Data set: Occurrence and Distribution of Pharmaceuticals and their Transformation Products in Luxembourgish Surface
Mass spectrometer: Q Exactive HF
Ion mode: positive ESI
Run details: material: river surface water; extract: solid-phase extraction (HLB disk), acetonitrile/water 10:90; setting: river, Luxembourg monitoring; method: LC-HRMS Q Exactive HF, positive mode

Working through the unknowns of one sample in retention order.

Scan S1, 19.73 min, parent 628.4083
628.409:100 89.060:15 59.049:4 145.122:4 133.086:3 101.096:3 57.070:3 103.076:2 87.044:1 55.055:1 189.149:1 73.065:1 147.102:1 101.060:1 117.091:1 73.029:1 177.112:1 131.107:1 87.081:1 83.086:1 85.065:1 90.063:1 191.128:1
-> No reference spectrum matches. Candidate ion formulas, none certain: C33H58NO10+, score 0.17. Small ions: 117.091 C6H13O2+, 103.076 C5H11O2+, 101.096 C6H13O+, 101.060 C5H9O2+, 89.060 C4H9O2+, 87.044 C4H7O2+, 73.065 C4H9O+, 73.029 C3H5O2+, 59.049 C3H7O+, 57.070 C4H9+, 55.055 C4H7+.

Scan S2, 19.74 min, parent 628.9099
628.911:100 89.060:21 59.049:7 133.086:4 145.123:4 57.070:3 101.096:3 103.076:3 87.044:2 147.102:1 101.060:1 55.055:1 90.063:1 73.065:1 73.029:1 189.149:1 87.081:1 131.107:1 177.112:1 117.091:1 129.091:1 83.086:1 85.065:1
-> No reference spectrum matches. No formula scored well. Small ions: 147.102 C7H15O3+, 145.123 C8H17O2+, 133.086 C6H13O3+, 103.076 C5H11O2+, 101.096 C6H13O+, 101.060 C5H9O2+, 89.060 C4H9O2+, 87.044 C4H7O2+, 73.065 C4H9O+, 73.029 C3H5O2+, 59.049 C3H7O+, 57.070 C4H9+, 55.055 C4H7+.

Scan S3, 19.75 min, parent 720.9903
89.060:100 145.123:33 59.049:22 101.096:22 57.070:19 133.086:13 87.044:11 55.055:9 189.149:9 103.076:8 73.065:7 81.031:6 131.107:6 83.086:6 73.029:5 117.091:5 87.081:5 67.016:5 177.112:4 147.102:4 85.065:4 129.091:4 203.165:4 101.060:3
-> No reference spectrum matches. No formula scored well. Small ions: 145.123 C8H17O2+, 133.086 C6H13O3+, 131.107 C7H15O2+, 117.091 C6H13O2+, 103.076 C5H11O2+, 101.096 C6H13O+, 89.060 C4H9O2+, 87.044 C4H7O2+, 83.086 C6H11+, 73.065 C4H9O+, 73.029 C3H5O2+, 59.049 C3H7O+, 57.070 C4H9+, 55.055 C4H7+.

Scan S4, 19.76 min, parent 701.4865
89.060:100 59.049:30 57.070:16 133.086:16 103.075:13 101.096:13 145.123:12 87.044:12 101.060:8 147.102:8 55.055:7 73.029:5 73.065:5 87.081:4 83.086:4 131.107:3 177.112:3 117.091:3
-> Ion formula probably C38H69O11+.
Peaks:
- m/z 55.055 C4H7+
- m/z 57.070 C4H9+
- m/z 59.049 C3H7O+
- m/z 73.029 C3H5O2+
- m/z 73.065 C4H9O+
- m/z 87.044 C4H7O2+
- m/z 101.060 C5H9O2+
- m/z 101.096 C6H13O+
- m/z 103.075 C5H11O2+
- m/z 145.123 C8H17O2+
- m/z 147.102 C7H15O3+

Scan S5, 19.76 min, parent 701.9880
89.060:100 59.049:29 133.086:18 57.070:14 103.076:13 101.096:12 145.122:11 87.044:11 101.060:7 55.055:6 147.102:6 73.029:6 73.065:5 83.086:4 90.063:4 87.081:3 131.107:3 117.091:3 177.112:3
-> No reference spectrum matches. No formula scored well. Small ions: 103.076 C5H11O2+, 101.096 C6H13O+, 101.060 C5H9O2+, 89.060 C4H9O2+, 87.044 C4H7O2+, 73.029 C3H5O2+, 59.049 C3H7O+, 57.070 C4H9+, 55.055 C4H7+.

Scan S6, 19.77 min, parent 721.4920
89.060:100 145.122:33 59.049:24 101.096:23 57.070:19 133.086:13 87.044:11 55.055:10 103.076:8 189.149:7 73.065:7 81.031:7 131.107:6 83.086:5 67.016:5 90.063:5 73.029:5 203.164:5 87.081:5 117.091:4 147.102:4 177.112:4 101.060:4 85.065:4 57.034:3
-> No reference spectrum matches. Candidate ion formulas, none certain: C41H69O10+, score 0.10. Small ions: 133.086 C6H13O3+, 131.107 C7H15O2+, 103.076 C5H11O2+, 101.096 C6H13O+, 89.060 C4H9O2+, 87.044 C4H7O2+, 83.086 C6H11+, 73.065 C4H9O+, 59.049 C3H7O+, 57.070 C4H9+, 55.055 C4H7+.

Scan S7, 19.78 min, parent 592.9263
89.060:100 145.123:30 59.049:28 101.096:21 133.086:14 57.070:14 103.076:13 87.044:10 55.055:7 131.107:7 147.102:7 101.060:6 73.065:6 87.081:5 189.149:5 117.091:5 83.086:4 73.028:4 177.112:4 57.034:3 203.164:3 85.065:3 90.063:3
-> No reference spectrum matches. No formula scored well. Small ions: 147.102 C7H15O3+, 145.123 C8H17O2+, 103.076 C5H11O2+, 101.096 C6H13O+, 101.060 C5H9O2+, 89.060 C4H9O2+, 87.044 C4H7O2+, 73.065 C4H9O+, 59.049 C3H7O+, 57.070 C4H9+, 55.055 C4H7+.

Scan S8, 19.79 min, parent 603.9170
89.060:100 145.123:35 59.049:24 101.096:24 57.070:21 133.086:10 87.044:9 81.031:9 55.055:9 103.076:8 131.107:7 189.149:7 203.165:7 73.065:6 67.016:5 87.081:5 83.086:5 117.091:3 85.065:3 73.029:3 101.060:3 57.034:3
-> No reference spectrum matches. No formula scored well. Small ions: 145.123 C8H17O2+, 103.076 C5H11O2+, 101.096 C6H13O+, 89.060 C4H9O2+, 87.044 C4H7O2+, 73.065 C4H9O+, 59.049 C3H7O+, 57.070 C4H9+, 55.055 C4H7+.

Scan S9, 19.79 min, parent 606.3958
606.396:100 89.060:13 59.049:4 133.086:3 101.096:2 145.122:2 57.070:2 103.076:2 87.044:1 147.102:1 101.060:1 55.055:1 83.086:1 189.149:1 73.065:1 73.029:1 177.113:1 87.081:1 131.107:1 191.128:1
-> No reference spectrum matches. No formula scored well. Small ions: 133.086 C6H13O3+, 103.076 C5H11O2+, 101.096 C6H13O+, 101.060 C5H9O2+, 89.060 C4H9O2+, 87.044 C4H7O2+, 83.086 C6H11+, 59.049 C3H7O+, 57.070 C4H9+, 55.055 C4H7+.

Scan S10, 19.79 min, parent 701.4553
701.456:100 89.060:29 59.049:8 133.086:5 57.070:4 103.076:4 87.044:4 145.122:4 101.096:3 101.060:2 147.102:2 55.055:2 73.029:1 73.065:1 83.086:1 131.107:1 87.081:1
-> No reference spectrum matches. No formula scored well. Small ions: 103.076 C5H11O2+, 101.096 C6H13O+, 101.060 C5H9O2+, 89.060 C4H9O2+, 87.044 C4H7O2+, 59.049 C3H7O+, 57.070 C4H9+, 55.055 C4H7+.

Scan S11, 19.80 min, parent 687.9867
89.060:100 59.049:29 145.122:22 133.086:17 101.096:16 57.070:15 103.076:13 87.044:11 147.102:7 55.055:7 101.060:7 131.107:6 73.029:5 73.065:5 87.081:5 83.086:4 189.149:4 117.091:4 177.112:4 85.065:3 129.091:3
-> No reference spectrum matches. No formula scored well. Small ions: 131.107 C7H15O2+, 103.076 C5H11O2+, 101.096 C6H13O+, 101.060 C5H9O2+, 89.060 C4H9O2+, 87.044 C4H7O2+, 73.065 C4H9O+, 73.029 C3H5O2+, 59.049 C3H7O+, 57.070 C4H9+, 55.055 C4H7+.

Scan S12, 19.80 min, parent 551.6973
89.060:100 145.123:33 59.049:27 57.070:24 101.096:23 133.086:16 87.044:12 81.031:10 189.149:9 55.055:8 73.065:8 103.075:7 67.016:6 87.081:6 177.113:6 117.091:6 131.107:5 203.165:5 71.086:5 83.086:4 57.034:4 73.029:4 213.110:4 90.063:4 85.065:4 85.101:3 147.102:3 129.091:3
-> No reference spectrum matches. No formula scored well. Small ions: 145.123 C8H17O2+, 117.091 C6H13O2+, 103.075 C5H11O2+, 101.096 C6H13O+, 89.060 C4H9O2+, 87.081 C5H11O+, 87.044 C4H7O2+, 73.065 C4H9O+, 59.049 C3H7O+, 57.070 C4H9+, 55.055 C4H7+.

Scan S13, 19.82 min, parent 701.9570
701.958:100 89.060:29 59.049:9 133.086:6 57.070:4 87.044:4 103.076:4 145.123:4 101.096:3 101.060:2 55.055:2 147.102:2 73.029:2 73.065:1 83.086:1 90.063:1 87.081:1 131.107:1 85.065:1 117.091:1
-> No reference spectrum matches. No formula scored well. Small ions: 147.102 C7H15O3+, 145.123 C8H17O2+, 133.086 C6H13O3+, 103.076 C5H11O2+, 101.096 C6H13O+, 101.060 C5H9O2+, 89.060 C4H9O2+, 87.044 C4H7O2+, 73.029 C3H5O2+, 59.049 C3H7O+, 57.070 C4H9+, 55.055 C4H7+.

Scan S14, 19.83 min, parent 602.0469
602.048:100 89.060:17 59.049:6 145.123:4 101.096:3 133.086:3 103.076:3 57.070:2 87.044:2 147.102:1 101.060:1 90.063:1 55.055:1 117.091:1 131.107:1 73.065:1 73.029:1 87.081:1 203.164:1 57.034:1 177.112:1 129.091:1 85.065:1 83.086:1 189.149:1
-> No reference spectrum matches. Candidate ion formulas, none certain: C18H20NO22+, score 0.73. Assuming C18H20NO22+: main product ions: 133.086 C6H13O3+, 117.091 C6H13O2+, 103.076 C5H11O2+, 101.096 C6H13O+, 101.060 C5H9O2+, 89.060 C4H9O2+, 87.044 C4H7O2+, 73.065 C4H9O+, 59.049 C3H7O+, 57.070 C4H9+, 55.055 C4H7+.

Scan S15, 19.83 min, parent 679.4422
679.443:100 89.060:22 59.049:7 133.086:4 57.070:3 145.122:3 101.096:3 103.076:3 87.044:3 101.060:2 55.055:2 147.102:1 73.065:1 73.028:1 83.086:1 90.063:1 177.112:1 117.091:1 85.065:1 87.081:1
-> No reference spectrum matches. Candidate ion formulas, none certain: C38H63O10+, score 0.64. If right, neutral C38H62O10, [M+H]+. Assuming C38H63O10+: assigned ions: 147.102 C7H15O3+, 145.122 C8H17O2+, 103.076 C5H11O2+, 101.096 C6H13O+, 101.060 C5H9O2+, 87.044 C4H7O2+, 73.065 C4H9O+, 73.028 C3H5O2+, 59.049 C3H7O+, 57.070 C4H9+, 55.055 C4H7+.

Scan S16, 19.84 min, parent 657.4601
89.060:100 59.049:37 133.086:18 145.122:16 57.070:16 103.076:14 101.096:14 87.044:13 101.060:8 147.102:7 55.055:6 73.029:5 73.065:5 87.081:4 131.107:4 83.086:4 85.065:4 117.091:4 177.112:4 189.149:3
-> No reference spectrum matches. Candidate ion formulas, none certain: C36H65O10+, score 0.19; C35H66N2O7P+, score 0.17. Small ions: 103.076 C5H11O2+, 101.096 C6H13O+, 101.060 C5H9O2+, 89.060 C4H9O2+, 87.044 C4H7O2+, 73.065 C4H9O+, 73.029 C3H5O2+, 59.049 C3H7O+, 57.070 C4H9+, 55.055 C4H7+.
